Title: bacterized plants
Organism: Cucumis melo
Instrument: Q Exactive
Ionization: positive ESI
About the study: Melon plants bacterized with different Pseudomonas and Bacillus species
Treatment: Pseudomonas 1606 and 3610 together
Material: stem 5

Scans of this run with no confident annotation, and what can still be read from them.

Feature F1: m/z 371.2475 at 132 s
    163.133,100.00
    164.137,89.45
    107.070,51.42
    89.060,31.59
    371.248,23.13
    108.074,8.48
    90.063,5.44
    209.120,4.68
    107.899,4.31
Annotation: Fragments with one fitting formula: 163.133 C8H19O3+, 107.070 C4H11O3+, 89.060 C4H9O2+. Possible markers: 89.060 (polyethylene glycol unit). No formula scored well. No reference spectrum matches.

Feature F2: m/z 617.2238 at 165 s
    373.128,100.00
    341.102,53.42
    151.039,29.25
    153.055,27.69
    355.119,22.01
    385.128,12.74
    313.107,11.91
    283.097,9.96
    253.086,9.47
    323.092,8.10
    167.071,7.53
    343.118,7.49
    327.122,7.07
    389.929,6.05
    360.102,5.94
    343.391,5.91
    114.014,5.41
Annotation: Tentative composition C31H37O13+.
Assigned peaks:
151.039: C8H7O3+
153.055: C8H9O3+
167.071: C9H11O3+
253.086: C16H13O3+
283.097: C17H15O4+
313.107: C18H17O5+
323.092: C19H15O5+
327.122: C19H19O5+
341.102: C19H17O6+
343.118: C19H19O6+
355.119: C20H19O6+
373.128: C20H21O7+
385.128: C21H21O7+

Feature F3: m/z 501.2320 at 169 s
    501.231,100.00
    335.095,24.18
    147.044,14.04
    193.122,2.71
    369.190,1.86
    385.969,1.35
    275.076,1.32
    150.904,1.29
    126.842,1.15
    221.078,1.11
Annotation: Tentative composition C22H38NaO11+.
Assigned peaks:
147.044: C9H7O2+
193.122: C12H17O2+
221.078: C10H14NaO4+
275.076: C11H15O8+
335.095: C11H20NaO10+
501.231: C22H38NaO11+ (precursor)

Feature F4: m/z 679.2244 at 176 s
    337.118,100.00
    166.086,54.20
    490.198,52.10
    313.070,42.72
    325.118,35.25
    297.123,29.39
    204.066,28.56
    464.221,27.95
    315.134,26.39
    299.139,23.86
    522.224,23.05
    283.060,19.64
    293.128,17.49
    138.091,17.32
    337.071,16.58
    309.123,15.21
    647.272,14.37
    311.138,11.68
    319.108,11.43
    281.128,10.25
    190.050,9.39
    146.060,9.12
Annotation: Composition C32H39O16+; not identified further. A better scan would help confirm this. Some main peaks are unassigned, so the spectrum may be mixed.

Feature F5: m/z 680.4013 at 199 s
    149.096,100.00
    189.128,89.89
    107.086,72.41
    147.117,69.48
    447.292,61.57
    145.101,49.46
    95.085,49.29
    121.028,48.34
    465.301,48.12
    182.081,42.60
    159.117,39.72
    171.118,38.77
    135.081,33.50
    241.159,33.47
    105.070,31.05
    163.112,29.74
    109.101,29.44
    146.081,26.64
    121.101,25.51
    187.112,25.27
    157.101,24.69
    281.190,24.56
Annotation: Tentative composition C36H58NO11+. Class: Steroids and steroid derivatives.
Assigned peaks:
95.085: C7H11+
105.070: C8H9+
107.086: C8H11+
109.101: C8H13+
121.028: C7H5O2+
121.101: C9H13+
135.081: C9H11O+
145.101: C11H13+
147.117: C11H15+
149.096: C10H13O+
157.101: C12H13+
159.117: C12H15+
163.112: C11H15O+
171.118: C13H15+
182.081: C9H12NO3+
187.112: C13H15O+
189.128: C13H17O+
241.159: C17H21O+
281.190: C20H25O+

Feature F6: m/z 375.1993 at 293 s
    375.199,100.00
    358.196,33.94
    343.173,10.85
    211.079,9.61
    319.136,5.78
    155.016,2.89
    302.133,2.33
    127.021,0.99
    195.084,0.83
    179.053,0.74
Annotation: C22H31O3S+; most likely C22H30O3S as [M+H]+. No structure assigned. Class: Benzene and substituted derivatives.
Assigned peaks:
155.016: C7H7O2S+
211.079: C11H15O2S+
319.136: C18H23O3S+
343.173: C21H27O2S+
358.196: C22H30O2S+•
375.199: C22H31O3S+ (precursor)
Structure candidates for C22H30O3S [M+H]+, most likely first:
Cc1cc(O)c(C(C)(C)C)cc1S(=O)c1cc(C(C)(C)C)c(O)cc1C: 0.36
Cc1cc(S(=O)c2cc(C)c(O)c(C(C)(C)C)c2)cc(C(C)(C)C)c1O: 0.18
not listed: 0.46

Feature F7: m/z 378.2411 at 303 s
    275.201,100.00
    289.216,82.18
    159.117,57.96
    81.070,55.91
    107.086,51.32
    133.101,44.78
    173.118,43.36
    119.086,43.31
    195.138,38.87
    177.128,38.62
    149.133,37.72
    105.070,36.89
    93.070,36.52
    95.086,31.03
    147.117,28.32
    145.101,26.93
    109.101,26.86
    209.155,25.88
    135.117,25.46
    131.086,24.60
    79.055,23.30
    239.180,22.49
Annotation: Ranked ion formulas (unconfirmed): C18H37NO5P+ (100% of fragment height). Top candidate: [M+H]+ of C18H36NO5P. Assuming C18H37NO5P+: fragments: 275.201 C18H27O2+, 209.155 C13H21O2+, 195.138 C12H19O2+, 177.128 C12H17O+, 159.117 C12H15+, 149.133 C11H17+, 147.117 C11H15+, 145.101 C11H13+, 135.117 C10H15+, 133.101 C10H13+, 131.086 C10H11+, 119.086 C9H11+, 109.101 C8H13+, 107.086 C8H11+, 105.070 C8H9+, 95.086 C7H11+, 93.070 C7H9+, 81.070 C6H9+, 79.055 C6H7+. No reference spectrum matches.

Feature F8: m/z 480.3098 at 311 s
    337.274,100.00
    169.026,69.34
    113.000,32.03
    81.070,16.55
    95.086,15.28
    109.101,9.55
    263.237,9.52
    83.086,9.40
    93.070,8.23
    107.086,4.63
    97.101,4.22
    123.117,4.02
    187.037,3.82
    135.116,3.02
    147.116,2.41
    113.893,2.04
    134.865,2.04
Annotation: C23H47NO7P+; most likely C23H43O7P as [M+NH4]+. No structure assigned. Class: Glycerophospholipids.
Assigned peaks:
81.070: C6H9+
83.086: C6H11+
93.070: C7H9+
95.086: C7H11+
97.101: C7H13+
107.086: C8H11+
109.101: C8H13+
113.000: CH6O4P+
123.117: C9H15+
169.026: C4H10O5P+
263.237: C18H31O+
337.274: C21H37O3+
Structure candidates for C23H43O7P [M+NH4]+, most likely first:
CCCCCC=CCC=CCCCCCCCC(=O)OCC(O)COP(=O)(O)OCC: 0.14
CCCCCC=CCC=CCCCCCCCC(=O)OCC(O)COP(=O)(OC)OC (in silico): 0.06
CCCCCCC=CCC=CCCCCCCCC(=O)OCC(O)COP(=O)(O)OC (in silico): 0.04
not listed: 0.76

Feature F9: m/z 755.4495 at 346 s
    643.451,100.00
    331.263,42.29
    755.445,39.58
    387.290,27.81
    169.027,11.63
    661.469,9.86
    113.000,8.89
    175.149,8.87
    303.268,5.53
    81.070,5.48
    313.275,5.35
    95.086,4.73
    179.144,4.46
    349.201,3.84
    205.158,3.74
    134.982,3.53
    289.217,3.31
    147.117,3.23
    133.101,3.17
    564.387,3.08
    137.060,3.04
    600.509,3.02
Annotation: Fragments with one fitting formula: 81.070 C6H9+. Ranked ion formulas (unconfirmed): C40H68O11P+ (97% of fragment height). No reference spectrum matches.

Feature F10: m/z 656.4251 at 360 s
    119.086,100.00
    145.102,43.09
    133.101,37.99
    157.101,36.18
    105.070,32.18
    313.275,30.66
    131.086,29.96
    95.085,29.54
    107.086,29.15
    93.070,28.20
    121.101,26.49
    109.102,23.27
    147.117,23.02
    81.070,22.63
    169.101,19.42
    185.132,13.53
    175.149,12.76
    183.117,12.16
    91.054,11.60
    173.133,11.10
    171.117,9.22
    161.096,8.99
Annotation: Fragments with one fitting formula: 173.133 C13H17+, 171.117 C13H15+, 169.101 C13H13+, 157.101 C12H13+, 147.117 C11H15+, 145.102 C11H13+, 133.101 C10H13+, 131.086 C10H11+, 121.101 C9H13+, 119.086 C9H11+, 109.102 C8H13+, 107.086 C8H11+, 105.070 C8H9+, 95.085 C7H11+, 93.070 C7H9+, 91.054 C7H7+, 81.070 C6H9+. Ranked ion formulas (unconfirmed): C31H62NO13+ (100% of fragment height). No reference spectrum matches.

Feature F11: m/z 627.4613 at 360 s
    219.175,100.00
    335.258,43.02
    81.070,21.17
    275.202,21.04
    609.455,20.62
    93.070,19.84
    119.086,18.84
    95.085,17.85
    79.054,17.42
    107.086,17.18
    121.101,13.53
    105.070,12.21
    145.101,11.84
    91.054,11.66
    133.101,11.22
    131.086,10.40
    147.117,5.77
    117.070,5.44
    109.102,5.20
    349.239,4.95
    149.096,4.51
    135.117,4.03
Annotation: Tentative composition C39H63O6+.
Assigned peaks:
79.054: C6H7+
81.070: C6H9+
91.054: C7H7+
93.070: C7H9+
95.085: C7H11+
105.070: C8H9+
107.086: C8H11+
109.102: C8H13+
117.070: C9H9+
119.086: C9H11+
121.101: C9H13+
131.086: C10H11+
133.101: C10H13+
135.117: C10H15+
145.101: C11H13+
147.117: C11H15+
149.096: C10H13O+
219.175: C15H23O+
275.202: C18H27O2+
335.258: C21H35O3+
349.239: C21H33O4+

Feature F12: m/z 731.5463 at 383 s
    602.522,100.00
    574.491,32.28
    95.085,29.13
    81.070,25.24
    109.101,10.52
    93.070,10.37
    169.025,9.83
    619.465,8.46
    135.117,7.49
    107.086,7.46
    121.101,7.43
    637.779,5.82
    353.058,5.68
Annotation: Tentative composition C40H77NO8P+. What was isolated is the M+1 isotope of that ion.
